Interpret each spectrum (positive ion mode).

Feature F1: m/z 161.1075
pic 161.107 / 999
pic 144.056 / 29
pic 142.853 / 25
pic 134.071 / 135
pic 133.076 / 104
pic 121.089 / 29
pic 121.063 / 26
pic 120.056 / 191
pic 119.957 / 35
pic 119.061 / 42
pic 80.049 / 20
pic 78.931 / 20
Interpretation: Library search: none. No formula scored well. Losses from the precursor: C2H4 to 133.076, C3H6 to 119.061. By mass alone: 133.076 C8H9N2+, 119.061 C7H7N2+, 80.049 C5H6N+. RT 7.5 min.

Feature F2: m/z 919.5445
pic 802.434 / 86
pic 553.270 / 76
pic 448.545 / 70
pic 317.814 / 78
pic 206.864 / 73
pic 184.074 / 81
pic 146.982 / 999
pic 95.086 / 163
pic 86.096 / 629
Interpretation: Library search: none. No formula scored well. By mass alone: 95.086 C7H11+, 86.096 C5H12N+. RT 8.0 min.

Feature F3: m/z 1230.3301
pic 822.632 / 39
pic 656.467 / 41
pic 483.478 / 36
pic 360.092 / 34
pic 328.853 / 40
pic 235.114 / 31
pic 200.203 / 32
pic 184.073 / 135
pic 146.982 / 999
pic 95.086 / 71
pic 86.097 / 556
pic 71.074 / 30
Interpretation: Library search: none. No formula scored well. By mass alone: 95.086 C7H11+, 86.097 C5H12N+. RT 8.3 min.
